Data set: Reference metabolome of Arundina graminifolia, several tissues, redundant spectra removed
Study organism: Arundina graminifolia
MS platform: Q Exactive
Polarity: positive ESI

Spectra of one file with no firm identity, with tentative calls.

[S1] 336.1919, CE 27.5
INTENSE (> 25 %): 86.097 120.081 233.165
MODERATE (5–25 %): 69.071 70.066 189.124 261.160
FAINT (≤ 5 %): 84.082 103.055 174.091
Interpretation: [M+H]+ of C17H25N3O4; a weak lead is Phe-Leu-Gly, CC(C)CC(NC(=O)C(N)Cc1ccccc1)C(=O)NCC(=O)O or something close to it. Estimated probability 0.52.
Peak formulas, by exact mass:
- 69.071: C5H9+
- 70.066: C4H8N+
- 86.097: C5H12N+
- 103.055: C8H7+
- 120.081: C8H10N+
- 189.124: C8H17N2O3+
- 233.165: C14H21N2O+
- 261.160: C15H21N2O2+

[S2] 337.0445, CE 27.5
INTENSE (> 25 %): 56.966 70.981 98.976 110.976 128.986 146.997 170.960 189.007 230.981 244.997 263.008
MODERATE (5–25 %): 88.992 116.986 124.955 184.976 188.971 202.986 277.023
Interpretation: Reads as calcium adduct ion (CaC10H17O10+). Estimated probability 0.92.

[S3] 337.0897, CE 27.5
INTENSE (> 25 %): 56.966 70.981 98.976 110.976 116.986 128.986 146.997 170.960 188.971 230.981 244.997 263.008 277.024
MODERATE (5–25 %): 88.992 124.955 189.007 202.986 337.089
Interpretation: Reads as calcium adduct ion (CaC8H22N2O8Na+). Estimated probability 0.64.

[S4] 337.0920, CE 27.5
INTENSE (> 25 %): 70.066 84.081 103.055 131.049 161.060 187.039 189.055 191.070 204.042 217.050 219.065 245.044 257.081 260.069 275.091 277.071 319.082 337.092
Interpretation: Neutral losses: H2O to 319.082, C2H4O2 to 277.071, C6H8O6 to 161.060. Small ions: 103.055 C8H7+, 84.081 C5H10N+. No formula scored well. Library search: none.

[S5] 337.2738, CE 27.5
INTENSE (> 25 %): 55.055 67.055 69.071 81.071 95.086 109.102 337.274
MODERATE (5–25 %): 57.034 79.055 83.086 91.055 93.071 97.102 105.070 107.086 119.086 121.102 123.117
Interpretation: Likely the lipid MG 18:2 (C21H38O4, [M+H-H2O]+). Estimated probability 0.70.
Peak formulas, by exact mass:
- 55.055: C4H7+
- 57.034: C3H5O+
- 67.055: C5H7+
- 69.071: C5H9+
- 79.055: C6H7+
- 81.071: C6H9+
- 83.086: C6H11+
- 91.055: C7H7+
- 93.071: C7H9+
- 95.086: C7H11+
- 97.102: C7H13+
- 105.070: C8H9+
- 107.086: C8H11+
- 109.102: C8H13+
- 119.086: C9H11+
- 121.102: C9H13+
- 123.117: C9H15+
- 337.274: C21H37O3+ (precursor)

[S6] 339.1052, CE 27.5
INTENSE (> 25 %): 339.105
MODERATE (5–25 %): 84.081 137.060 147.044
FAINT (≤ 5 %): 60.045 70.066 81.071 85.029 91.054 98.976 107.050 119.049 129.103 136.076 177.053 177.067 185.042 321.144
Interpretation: Neutral losses: C6H10O5 to 177.053. Small ions: 136.076 C8H10NO+, 129.103 C6H13N2O+, 107.050 C7H7O+, 91.054 C7H7+, 85.029 C4H5O2+, 84.081 C5H10N+. No formula scored well. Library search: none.

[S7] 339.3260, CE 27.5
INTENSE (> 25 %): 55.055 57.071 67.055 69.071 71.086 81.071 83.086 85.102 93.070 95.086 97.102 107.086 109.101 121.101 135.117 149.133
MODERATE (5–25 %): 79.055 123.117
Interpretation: [M+H-H2O]+ of C22H44O3; a weak lead is 8-hydroxydocosanoic acid, CCCCCCCCCCCCCCC(O)CCCCCCC(=O)O or something close to it. Likely class: Fatty Acyls. Estimated probability 0.51.
Peak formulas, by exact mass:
- 55.055: C4H7+
- 57.071: C4H9+
- 67.055: C5H7+
- 69.071: C5H9+
- 71.086: C5H11+
- 79.055: C6H7+
- 81.071: C6H9+
- 83.086: C6H11+
- 85.102: C6H13+
- 93.070: C7H9+
- 95.086: C7H11+
- 97.102: C7H13+
- 107.086: C8H11+
- 109.101: C8H13+
- 121.101: C9H13+
- 123.117: C9H15+
- 135.117: C10H15+
- 149.133: C11H17+

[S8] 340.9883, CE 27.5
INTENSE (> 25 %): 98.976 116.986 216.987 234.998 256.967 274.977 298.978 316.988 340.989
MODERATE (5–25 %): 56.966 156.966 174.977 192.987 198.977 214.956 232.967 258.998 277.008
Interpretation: Likely inorganic or metal-containing ion. Estimated probability 0.80.

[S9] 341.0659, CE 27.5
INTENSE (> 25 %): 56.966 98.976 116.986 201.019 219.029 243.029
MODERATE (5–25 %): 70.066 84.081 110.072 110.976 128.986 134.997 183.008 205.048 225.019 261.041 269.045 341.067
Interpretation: Reads as calcium adduct ion (CaC12H17N2O7+). Estimated probability 0.55.

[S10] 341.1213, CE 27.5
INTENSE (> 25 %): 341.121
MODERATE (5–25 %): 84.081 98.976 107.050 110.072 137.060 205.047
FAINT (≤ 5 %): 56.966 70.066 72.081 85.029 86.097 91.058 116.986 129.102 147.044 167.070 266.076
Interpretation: Small ions: 129.102 C6H13N2O+, 110.072 C5H8N3+, 107.050 C7H7O+, 86.097 C5H12N+, 85.029 C4H5O2+, 84.081 C5H10N+, 72.081 C4H10N+, 70.066 C4H8N+. No formula scored well. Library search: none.

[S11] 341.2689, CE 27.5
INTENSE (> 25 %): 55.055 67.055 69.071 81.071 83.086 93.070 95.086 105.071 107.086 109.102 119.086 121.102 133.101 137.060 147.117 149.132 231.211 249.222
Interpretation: C20H37O4+; most likely C20H36O4 as [M+H]+. No structure assigned. Likely class: Glycerolipids. Estimated probability 0.76.
Peak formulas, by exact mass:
- 55.055: C4H7+
- 67.055: C5H7+
- 69.071: C5H9+
- 81.071: C6H9+
- 83.086: C6H11+
- 93.070: C7H9+
- 95.086: C7H11+
- 105.071: C8H9+
- 107.086: C8H11+
- 109.102: C8H13+
- 119.086: C9H11+
- 121.102: C9H13+
- 133.101: C10H13+
- 137.060: C8H9O2+
- 147.117: C11H15+
- 149.132: C11H17+
- 231.211: C17H27+
- 249.222: C17H29O+

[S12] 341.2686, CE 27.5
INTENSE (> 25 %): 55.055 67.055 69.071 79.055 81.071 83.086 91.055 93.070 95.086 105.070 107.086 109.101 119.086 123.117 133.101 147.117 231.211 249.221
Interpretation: C20H37O4+; most likely C20H36O4 as [M+H]+. No structure assigned. Likely class: Glycerolipids. Estimated probability 0.75.
Peak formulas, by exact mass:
- 55.055: C4H7+
- 67.055: C5H7+
- 69.071: C5H9+
- 79.055: C6H7+
- 81.071: C6H9+
- 83.086: C6H11+
- 91.055: C7H7+
- 93.070: C7H9+
- 95.086: C7H11+
- 105.070: C8H9+
- 107.086: C8H11+
- 109.101: C8H13+
- 119.086: C9H11+
- 123.117: C9H15+
- 133.101: C10H13+
- 147.117: C11H15+
- 231.211: C17H27+
- 249.221: C17H29O+

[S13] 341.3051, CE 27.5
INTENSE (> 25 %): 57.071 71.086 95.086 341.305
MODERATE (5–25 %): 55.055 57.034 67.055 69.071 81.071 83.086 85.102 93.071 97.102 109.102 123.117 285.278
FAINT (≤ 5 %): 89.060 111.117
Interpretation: Likely the lipid MG 18:0 (C21H42O4, [M+H-H2O]+). Estimated probability 0.80.
Peak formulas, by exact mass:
- 55.055: C4H7+
- 57.034: C3H5O+
- 57.071: C4H9+
- 67.055: C5H7+
- 69.071: C5H9+
- 71.086: C5H11+
- 81.071: C6H9+
- 83.086: C6H11+
- 85.102: C6H13+
- 93.071: C7H9+
- 95.086: C7H11+
- 97.102: C7H13+
- 109.102: C8H13+
- 111.117: C8H15+
- 123.117: C9H15+
- 341.305: C21H41O3+ (precursor)

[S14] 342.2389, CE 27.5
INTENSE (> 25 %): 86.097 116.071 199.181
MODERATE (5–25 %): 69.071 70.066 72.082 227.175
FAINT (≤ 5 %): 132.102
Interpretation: [M+H]+ of C17H31N3O4; a weak lead is Ile-Ile-Pro, CCC(C)C(N)C(=O)NC(C(=O)N1CCCC1C(=O)O)C(C)CC or something close to it. Likely class: Carboxylic acids and derivatives. Estimated probability 0.53.
Candidates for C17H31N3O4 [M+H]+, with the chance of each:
- Ile-Ile-Pro, CCC(C)C(N)C(=O)NC(C(=O)N1CCCC1C(=O)O)C(C)CC: 25%
- Ile-Leu-Pro, CCC(C)C(N)C(=O)NC(CC(C)C)C(=O)N1CCCC1C(=O)O: 8%
- Leu-Ile-Pro, CCC(C)C(NC(=O)C(N)CC(C)C)C(=O)N1CCCC1C(=O)O: 5%
- Leu-Leu-Pro, CC(C)CC(N)C(=O)NC(CC(C)C)C(=O)N1CCCC1C(=O)O: 5%
- other: 57%
Peak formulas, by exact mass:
- 69.071: C5H9+
- 70.066: C4H8N+
- 72.082: C4H10N+
- 86.097: C5H12N+
- 116.071: C5H10NO2+
- 199.181: C11H23N2O+
- 227.175: C12H23N2O2+

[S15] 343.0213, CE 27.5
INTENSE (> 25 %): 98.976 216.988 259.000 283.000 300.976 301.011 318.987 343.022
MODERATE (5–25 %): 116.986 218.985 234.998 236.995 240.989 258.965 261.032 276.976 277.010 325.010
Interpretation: Likely metal adduct ion. Estimated probability 0.54.

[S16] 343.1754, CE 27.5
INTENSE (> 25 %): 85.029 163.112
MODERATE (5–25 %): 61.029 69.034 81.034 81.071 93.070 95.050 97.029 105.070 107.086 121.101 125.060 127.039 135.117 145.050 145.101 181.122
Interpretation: C17H27O7+; most likely C17H26O7 as [M+H]+. No structure assigned. Estimated probability 0.75.
Candidates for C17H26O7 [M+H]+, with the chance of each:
- Jasmolone glucoside, CCC=CCC1=C(C)C(OC2OC(CO)C(O)C(O)C2O)CC1=O: 13%
- other: 87%
Peak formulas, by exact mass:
- 61.029: C2H5O2+
- 69.034: C4H5O+
- 81.034: C5H5O+
- 81.071: C6H9+
- 85.029: C4H5O2+
- 93.070: C7H9+
- 95.050: C6H7O+
- 97.029: C5H5O2+
- 105.070: C8H9+
- 107.086: C8H11+
- 121.101: C9H13+
- 125.060: C7H9O2+
- 127.039: C6H7O3+
- 135.117: C10H15+
- 145.050: C6H9O4+
- 145.101: C11H13+
- 163.112: C11H15O+
- 181.122: C11H17O2+

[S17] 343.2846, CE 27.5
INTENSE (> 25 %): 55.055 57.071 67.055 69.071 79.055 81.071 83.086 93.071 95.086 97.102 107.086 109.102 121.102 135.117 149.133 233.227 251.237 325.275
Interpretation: [M+H]+ of C20H38O4; a weak lead is Eicosanedioic acid, O=C(O)CCCCCCCCCCCCCCCCCCC(=O)O or something close to it. Estimated probability 0.51.
Candidates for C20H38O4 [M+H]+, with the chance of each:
- Eicosanedioic acid, O=C(O)CCCCCCCCCCCCCCCCCCC(=O)O: 42%
- other: 58%
Peak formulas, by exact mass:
- 55.055: C4H7+
- 57.071: C4H9+
- 67.055: C5H7+
- 69.071: C5H9+
- 79.055: C6H7+
- 81.071: C6H9+
- 83.086: C6H11+
- 93.071: C7H9+
- 95.086: C7H11+
- 97.102: C7H13+
- 107.086: C8H11+
- 109.102: C8H13+
- 121.102: C9H13+
- 135.117: C10H15+
- 149.133: C11H17+
- 233.227: C17H29+
- 251.237: C17H31O+
- 325.275: C20H37O3+

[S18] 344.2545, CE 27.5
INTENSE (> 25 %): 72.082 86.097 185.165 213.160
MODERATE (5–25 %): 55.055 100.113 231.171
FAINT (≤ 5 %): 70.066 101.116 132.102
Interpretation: [M+H]+ of C17H33N3O4; a weak lead is Val-Leu-Ile, CCC(C)C(NC(=O)C(CC(C)C)NC(=O)C(N)C(C)C)C(=O)O or something close to it. Likely class: Polypeptides. Estimated probability 0.52.
Candidates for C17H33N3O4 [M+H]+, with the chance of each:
- Val-Ile-Ile, CCC(C)C(NC(=O)C(NC(=O)C(N)C(C)C)C(C)CC)C(=O)O: 6%
- Val-Ile-Leu, CCC(C)C(NC(=O)C(N)C(C)C)C(=O)NC(CC(C)C)C(=O)O: 4%
- Val-Leu-Ile, CCC(C)C(NC(=O)C(CC(C)C)NC(=O)C(N)C(C)C)C(=O)O: 3%
- other: 87%
Peak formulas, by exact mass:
- 55.055: C4H7+
- 72.082: C4H10N+
- 86.097: C5H12N+
- 100.113: C6H14N+
- 185.165: C10H21N2O+
- 213.160: C11H21N2O2+
- 231.171: C11H23N2O3+

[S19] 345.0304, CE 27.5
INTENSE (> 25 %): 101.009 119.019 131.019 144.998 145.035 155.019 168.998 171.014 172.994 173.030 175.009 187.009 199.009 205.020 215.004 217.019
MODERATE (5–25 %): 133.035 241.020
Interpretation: Neutral losses: C6H8O6 to 168.998. No formula scored well. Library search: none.

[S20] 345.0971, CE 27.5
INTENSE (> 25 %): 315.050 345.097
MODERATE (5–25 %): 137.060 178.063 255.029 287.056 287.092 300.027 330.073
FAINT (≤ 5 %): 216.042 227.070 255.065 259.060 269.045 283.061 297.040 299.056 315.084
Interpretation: [M+H]+ of C18H16O7; a weak lead is 7-demethylrobustigenin, COc1cc(OC)c(-c2coc3cc(O)cc(O)c3c2=O)cc1OC or something close to it. Estimated probability 0.51.
Candidates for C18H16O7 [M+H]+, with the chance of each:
- 7-demethylrobustigenin, COc1cc(OC)c(-c2coc3cc(O)cc(O)c3c2=O)cc1OC: 42%
- other: 58%
Peak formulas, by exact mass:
- 137.060: C8H9O2+
- 227.070: C14H11O3+
- 255.065: C15H11O4+
- 269.045: C15H9O5+
- 283.061: C16H11O5+
- 287.056: C15H11O6+
- 287.092: C16H15O5+
- 297.040: C16H9O6+
- 299.056: C16H11O6+
- 315.050: C16H11O7+
- 330.073: C17H14O7+•
- 345.097: C18H17O7+ (precursor)

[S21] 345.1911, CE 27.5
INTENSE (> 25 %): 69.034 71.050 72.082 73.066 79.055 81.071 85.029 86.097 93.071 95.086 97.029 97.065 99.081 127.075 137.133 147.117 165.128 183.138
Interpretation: Neutral losses: C6H10O5 to 183.138, C6H12O6 to 165.128. Small ions: 165.128 C11H17O+, 147.117 C11H15+, 137.133 C10H17+, 127.075 C7H11O2+, 99.081 C6H11O+, 97.065 C6H9O+, 97.029 C5H5O2+, 95.086 C7H11+, 93.071 C7H9+, 86.097 C5H12N+, 85.029 C4H5O2+, 81.071 C6H9+, 79.055 C6H7+. No formula scored well. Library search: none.

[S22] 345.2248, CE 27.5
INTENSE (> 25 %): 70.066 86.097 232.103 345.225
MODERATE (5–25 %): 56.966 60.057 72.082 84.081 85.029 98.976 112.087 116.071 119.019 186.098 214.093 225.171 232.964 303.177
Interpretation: Small ions: 116.071 C5H10NO2+, 112.087 C5H10N3+, 86.097 C5H12N+, 85.029 C4H5O2+, 84.081 C5H10N+. No formula scored well. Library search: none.

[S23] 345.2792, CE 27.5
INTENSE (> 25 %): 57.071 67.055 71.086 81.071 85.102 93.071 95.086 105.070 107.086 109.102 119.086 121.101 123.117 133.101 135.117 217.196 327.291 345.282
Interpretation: A weak lead: FA 22:4;O methyl ester, C23H38O3, [M+H-H2O]+. Estimated probability 0.55.
Peak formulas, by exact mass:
- 57.071: C4H9+
- 67.055: C5H7+
- 71.086: C5H11+
- 81.071: C6H9+
- 85.102: C6H13+
- 93.071: C7H9+
- 95.086: C7H11+
- 105.070: C8H9+
- 107.086: C8H11+
- 109.102: C8H13+
- 119.086: C9H11+
- 121.101: C9H13+
- 123.117: C9H15+
- 133.101: C10H13+
- 135.117: C10H15+
- 217.196: C16H25+
- 345.282: C23H37O2+ (precursor)

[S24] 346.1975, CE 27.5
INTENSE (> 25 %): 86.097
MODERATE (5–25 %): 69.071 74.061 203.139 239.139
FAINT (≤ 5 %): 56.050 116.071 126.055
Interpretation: Best ion formula, uncertain: C15H28N3O6+. Estimated probability 0.90.
Peak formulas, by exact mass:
- 69.071: C5H9+
- 74.061: C3H8NO+
- 86.097: C5H12N+
- 126.055: C6H8NO2+
- 203.139: C9H19N2O3+
- 239.139: C12H19N2O3+

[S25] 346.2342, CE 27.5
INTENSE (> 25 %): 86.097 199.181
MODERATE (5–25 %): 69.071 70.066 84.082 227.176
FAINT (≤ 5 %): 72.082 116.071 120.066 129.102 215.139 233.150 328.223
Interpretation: [M+H]+ of C16H31N3O5; a weak lead is Leu-Leu-Thr, CC(C)CC(N)C(=O)NC(CC(C)C)C(=O)NC(C(=O)O)C(C)O or something close to it. Likely class: Polypeptides. Estimated probability 0.51.
Peak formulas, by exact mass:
- 69.071: C5H9+
- 70.066: C4H8N+
- 84.082: C5H10N+
- 86.097: C5H12N+
- 199.181: C11H23N2O+
- 215.139: C10H19N2O3+
- 227.176: C12H23N2O2+
